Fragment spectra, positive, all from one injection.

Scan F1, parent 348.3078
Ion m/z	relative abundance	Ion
313.2723	100	C19H37O3+ (loss of H2O + NH3)
239.2371	48	C16H31O+
331.2833	48	C19H39O4+ (loss of NH3)
314.2736	23
240.2351	13
257.2481	9	C16H33O2+ (loss of C3H9NO2)
332.2945	9
165.1665	8
331.2070	5
223.0544	5
What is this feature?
A weak lead: MG 16:0, C19H38O4, [M+NH4]+. RT = 7.2 min

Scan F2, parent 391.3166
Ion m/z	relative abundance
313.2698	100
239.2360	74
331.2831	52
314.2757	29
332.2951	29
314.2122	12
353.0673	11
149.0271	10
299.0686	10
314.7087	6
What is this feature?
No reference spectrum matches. No confident formula. Mass differences fit C6H6 to 313.2698. RT = 7.2 min

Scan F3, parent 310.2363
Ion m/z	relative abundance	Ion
237.1476	100	C14H21O3+ (loss of C4H11N)
181.0840	70	C10H13O3+
182.0667	19
292.2390	15
274.1816	15
182.0918	10
171.8580	10
238.1635	9
247.8573	8
158.1709	6
What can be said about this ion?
Best ion formula, uncertain: C18H32NO3+. RT = 6.5 min

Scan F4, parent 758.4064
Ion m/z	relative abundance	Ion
758.4064	100	C37H56N7O10+ (precursor)
215.1370	51
199.1089	37	C9H15N2O3+
251.1519	36
344.1890	34
245.1218	31
227.0987	30	C5H15N4O6+
438.2038	27
268.1725	24
713.9443	23
What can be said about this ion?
C37H56N7O10+; most likely C37H55N7O10 as [M+H]+. No structure assigned. A better scan would help confirm this. RT = 3.2 min.
Ranked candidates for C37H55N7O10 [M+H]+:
  0.16 CC(NC(=O)C(N)C(C)C)C(=O)N1CCCC1C(=O)NC(Cc1ccccc1)C(=O)N1CCCC1C(=O)NC(CCC(=O)O)C(=O)NC(C(=O)O)C(C)C (in silico)
  0.84 none of these

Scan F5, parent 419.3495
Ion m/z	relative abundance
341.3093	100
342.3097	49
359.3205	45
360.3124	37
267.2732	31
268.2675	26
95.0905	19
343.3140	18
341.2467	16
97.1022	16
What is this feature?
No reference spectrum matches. No confident formula. Fragments with one fitting formula: 97.1022 C7H13+. RT = 7.8 min

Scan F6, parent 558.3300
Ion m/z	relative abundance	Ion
360.1921	100	C19H26N3O4+
263.1389	29	C14H19N2O3+
361.1959	29
558.3237	18	C29H44N5O6+ (precursor)
171.1467	5
264.1494	5	C17H18N3+
199.1476	5	C15H19+
229.1583	4	C16H21O+
126.0523	4
Best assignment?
Tentatively CC(C)C(N)C(=O)NC(C(=O)N1CCCC1C(=O)N1CCCC1C(=O)NC(Cc1ccccc1)C(=O)O)C(C)C or a related isomer (C29H43N5O6, [M+H]+). RT = 3.1 min.
Ranked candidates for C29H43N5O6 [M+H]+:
  0.64 CC(C)C(N)C(=O)NC(C(=O)N1CCCC1C(=O)N1CCCC1C(=O)NC(Cc1ccccc1)C(=O)O)C(C)C
  0.36 none of these

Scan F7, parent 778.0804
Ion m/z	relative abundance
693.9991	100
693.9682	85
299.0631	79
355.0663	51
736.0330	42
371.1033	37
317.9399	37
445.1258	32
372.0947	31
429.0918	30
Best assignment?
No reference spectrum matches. No confident formula. Mass differences fit C3H6 to 736.0330. RT = 9.1 min

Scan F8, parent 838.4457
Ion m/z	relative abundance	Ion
838.4435	100	C41H60N9O10+ (precursor)
365.2150	43
230.1131	38
594.3224	38
252.1298	33
337.2230	25
240.1697	17
595.3309	15
577.3074	11
183.1374	9	C11H19O2+
Best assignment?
C41H60N9O10+; most likely C41H59N9O10 as [M+H]+. No structure assigned. Likely class: Peptidomimetics. A better scan would help confirm this. RT = 3.0 min.
Ranked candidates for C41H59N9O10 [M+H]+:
  0.42 CCC(C)C(NC(=O)C1CCCN1C(=O)CNC(=O)C1CCCN1C(=O)C(Cc1ccccc1)NC(=O)C1CCCN1)C(=O)N1CCCC1C(=O)NC(CC(N)=O)C(=O)O
  0.04 CC(C)CC(NC(=O)C1CCCN1C(=O)CNC(=O)C1CCCN1C(=O)C(Cc1ccccc1)NC(=O)C1CCCN1)C(=O)N1CCCC1C(=O)NC(CC(N)=O)C(=O)O (in silico)
  0.54 none of these

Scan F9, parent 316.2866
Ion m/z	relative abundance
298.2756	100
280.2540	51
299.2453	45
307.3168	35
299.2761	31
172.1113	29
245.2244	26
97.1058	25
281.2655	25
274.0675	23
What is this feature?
Best ion formula, uncertain: C18H38NO3+. A better scan would help confirm this. RT = 5.1 min

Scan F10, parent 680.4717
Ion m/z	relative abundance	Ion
663.4542	100	C42H64O4P+ (loss of NH3)
664.4609	82
439.2025	79	C26H32O4P+
551.3247	46	C34H48O4P+
327.0717	45
495.2668	29	C30H40O4P+
496.2679	28
597.9394	25
251.0386	21
608.3821	21	C37H55NO4P+ (loss of C5H12)
Which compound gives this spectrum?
Best ion formula, uncertain: C42H67NO4P+. A better scan would help confirm this. RT = 9.1 min

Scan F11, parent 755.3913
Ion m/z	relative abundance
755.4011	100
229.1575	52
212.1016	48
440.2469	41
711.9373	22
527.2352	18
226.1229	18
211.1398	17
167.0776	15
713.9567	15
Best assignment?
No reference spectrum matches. No confident formula. RT = 2.9 min

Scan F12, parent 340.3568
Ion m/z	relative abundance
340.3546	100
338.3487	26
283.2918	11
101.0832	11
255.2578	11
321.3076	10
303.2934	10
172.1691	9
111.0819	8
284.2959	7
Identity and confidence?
Best ion formula, uncertain: C22H46NO+. A better scan would help confirm this. RT = 9.0 min

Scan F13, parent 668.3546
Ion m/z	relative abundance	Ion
229.1561	100
440.2567	41
668.3451	39
183.1507	30	C10H19N2O+
508.2340	25
212.0838	23
448.1539	21
471.2254	21	C23H35O10+
195.0730	21	C4H11N4O5+
312.0784	21
Which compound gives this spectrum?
C30H50N7O10+; most likely C30H49N7O10 as [M+H]+. No structure assigned. A better scan would help confirm this. RT = 2.9 min

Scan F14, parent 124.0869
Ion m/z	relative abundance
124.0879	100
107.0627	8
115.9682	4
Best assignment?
Best ion formula, uncertain: C6H10N3+. May be an in-source fragment. RT = 9.6 min

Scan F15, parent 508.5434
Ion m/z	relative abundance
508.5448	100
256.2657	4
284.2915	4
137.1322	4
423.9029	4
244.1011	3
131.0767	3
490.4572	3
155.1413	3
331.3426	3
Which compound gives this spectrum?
Best ion formula, uncertain: C34H70NO+. RT = 9.7 min

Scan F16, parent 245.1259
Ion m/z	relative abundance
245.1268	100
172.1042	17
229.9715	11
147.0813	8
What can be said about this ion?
Ion formula C14H17N2O2+; adduct and structure open. A better scan would help confirm this. RT = 9.2 min

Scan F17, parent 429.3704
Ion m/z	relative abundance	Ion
429.3700	100	C29H49O2+ (precursor)
165.0915	51	C10H13O2+
163.1164	7
201.1017	4
205.1188	4
427.4021	4
166.0930	4
121.0695	3
427.3210	3
189.1371	3
What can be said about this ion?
Best ion formula, uncertain: C29H49O2+. RT = 9.7 min

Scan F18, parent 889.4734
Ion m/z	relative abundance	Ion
383.2272	100
889.4766	77	C46H65N8O10+ (precursor)
229.1530	53
384.2312	34
217.1346	23	C13H17N2O+
627.3531	22
235.1467	16	C18H19+
286.1721	15	C8H24N5O6+
263.1355	10
360.1950	10
What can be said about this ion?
Tentatively CCC(C)C(NC(=O)C1CCCN1C(=O)CNC(=O)C1CCCN1C(=O)C(Cc1ccccc1)NC(=O)C1CCCN1C(=O)C(Cc1ccc(O)cc1)NC(=O)C(N)C(C)C)C(=O)O or a related isomer (C46H64N8O10, [M+H]+). RT = 3.5 min.
Ranked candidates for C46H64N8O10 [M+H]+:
  0.38 CCC(C)C(NC(=O)C1CCCN1C(=O)CNC(=O)C1CCCN1C(=O)C(Cc1ccccc1)NC(=O)C1CCCN1C(=O)C(Cc1ccc(O)cc1)NC(=O)C(N)C(C)C)C(=O)O
  0.62 none of these

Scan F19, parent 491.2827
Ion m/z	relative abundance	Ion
229.1529	100	C11H21N2O3+
245.1262	50
230.1578	19
229.1180	13	C10H17N2O4+
246.1258	11
263.1265	10
110.0724	10
489.2881	10
233.1215	10	C8H17N4O4+
229.0788	10
What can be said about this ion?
C25H39N4O6+; most likely C25H38N4O6 as [M+H]+. No structure assigned. A better scan would help confirm this. RT = 2.8 min.
Ranked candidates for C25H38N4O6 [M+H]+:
  0.25 tyrosyl-l-valyl-l-prolyl-l-leucine, CC(C)CC(NC(=O)C1CCCN1C(=O)C(NC(=O)C(N)Cc1ccc(O)cc1)C(C)C)C(=O)O
  0.06 CCC(C)C(NC(=O)C1CCCN1C(=O)C(NC(=O)C(N)Cc1ccc(O)cc1)C(C)C)C(=O)O (in silico)
  0.69 none of these

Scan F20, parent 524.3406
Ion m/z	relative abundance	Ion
312.1929	100	C15H26N3O4+
197.1289	84	C10H17N2O2+
524.3423	67	C26H46N5O6+ (precursor)
409.2762	60	C21H37N4O4+
169.1313	28
116.0698	27	C5H10NO2+
213.1567	21
313.1953	19
185.1606	15
310.2152	13	C16H28N3O3+
What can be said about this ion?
Best ion formula, uncertain: C26H46N5O6+. RT = 2.9 min.
Ranked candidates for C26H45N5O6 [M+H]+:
  0.21 CC(C)CC(NC(=O)C(N)C(C)C)C(=O)N1CCCC1C(=O)NC(C(=O)N1CCCC1C(=O)O)C(C)C
  0.05 CC(C)CC(NC(=O)C(NC(=O)C1CCCN1C(=O)C(N)C(C)C)C(C)C)C(=O)N1CCCC1C(=O)O
  0.04 CCC(C)C(N)C(=O)NC(C(=O)N1CCCC1C(=O)NC(C(=O)N1CCCC1C(=O)O)C(C)C)C(C)C (in silico)
  0.70 none of these

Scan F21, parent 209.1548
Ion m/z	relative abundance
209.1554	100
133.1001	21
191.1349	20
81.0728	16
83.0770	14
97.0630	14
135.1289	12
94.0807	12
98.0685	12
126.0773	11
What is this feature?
Best ion formula, uncertain: C13H21O2+. A better scan would help confirm this. RT = 7.6 min

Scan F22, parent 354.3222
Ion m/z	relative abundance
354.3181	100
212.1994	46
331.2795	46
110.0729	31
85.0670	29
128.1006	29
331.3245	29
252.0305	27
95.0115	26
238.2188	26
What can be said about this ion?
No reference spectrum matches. No confident formula. RT = 7.4 min

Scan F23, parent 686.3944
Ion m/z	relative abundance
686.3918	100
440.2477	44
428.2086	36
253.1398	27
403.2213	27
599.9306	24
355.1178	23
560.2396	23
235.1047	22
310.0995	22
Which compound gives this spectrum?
C33H52N9O7+; most likely C33H51N9O7 as [M+H]+. No structure assigned. A better scan would help confirm this. RT = 3.0 min.
Ranked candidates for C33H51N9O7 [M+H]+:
  0.30 CCC(C)C(NC(=O)C1CCCN1C(=O)C(Cc1ccccc1)NC(=O)C1CCCN1C(=O)CNC(=O)C(N)CCCNC(=N)N)C(=O)O
  0.70 none of these

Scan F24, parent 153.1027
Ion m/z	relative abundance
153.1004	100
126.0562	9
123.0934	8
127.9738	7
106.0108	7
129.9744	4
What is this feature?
Best ion formula, uncertain: C8H13N2O+. A better scan would help confirm this. RT = 3.8 min

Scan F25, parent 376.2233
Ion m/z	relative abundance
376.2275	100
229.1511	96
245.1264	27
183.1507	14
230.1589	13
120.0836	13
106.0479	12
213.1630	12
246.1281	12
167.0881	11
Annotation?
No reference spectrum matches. No confident formula. Fragments with one fitting formula: 106.0479 C3H8NO3+. RT = 2.9 min

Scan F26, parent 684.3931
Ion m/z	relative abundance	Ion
230.1144	100
243.1304	54	C6H19N4O6+
213.1530	41
226.9006	30
315.1784	30
456.2965	30
684.4020	29
307.1101	27
372.1169	26
267.1120	23	C16H15N2O2+
What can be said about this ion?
C31H54N7O10+; most likely C31H53N7O10 as [M+H]+. No structure assigned. A better scan would help confirm this. RT = 2.8 min

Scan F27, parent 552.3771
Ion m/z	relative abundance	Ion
552.3746	100	C28H50N5O6+ (precursor)
229.1558	94
211.1487	28	C16H19+
230.1091	13
340.1945	12	C15H26N5O4+
531.4302	12
365.2017	11
423.2656	10	C26H35N2O3+
251.1540	10	C17H19N2+
439.2819	10	C23H39N2O6+
Which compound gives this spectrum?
C28H50N5O6+; most likely C28H49N5O6 as [M+H]+. No structure assigned. A better scan would help confirm this. RT = 3.5 min.
Ranked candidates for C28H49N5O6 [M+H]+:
  0.09 CC(C)CC(N)C(=O)N1CCCC1C(=O)NC(CC(C)C)C(=O)N1CCCC1C(=O)NC(CC(C)C)C(=O)O
  0.03 CCC(C)C(N)C(=O)N1CCCC1C(=O)NC(C(=O)N1CCCC1C(=O)NC(C(=O)O)C(C)CC)C(C)CC (in silico)
  0.88 none of these

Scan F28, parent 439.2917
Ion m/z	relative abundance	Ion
439.2892	100	C22H39N4O5+ (precursor)
326.2073	75
229.1496	55
211.1425	46	C11H19N2O2+
183.1459	25
327.1935	20
169.1396	15
294.1932	14
220.0825	13
116.0698	12	C5H10NO2+
Best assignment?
C22H39N4O5+; most likely C22H38N4O5 as [M+H]+. No structure assigned. A better scan would help confirm this. RT = 2.9 min

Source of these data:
Mass spectrometer: maXis
Study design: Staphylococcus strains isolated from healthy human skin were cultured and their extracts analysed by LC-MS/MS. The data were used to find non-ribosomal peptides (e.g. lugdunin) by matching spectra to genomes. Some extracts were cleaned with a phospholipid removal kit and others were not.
Run type: blank
Dataset: Staphylococcus healthy skin isolates
Repository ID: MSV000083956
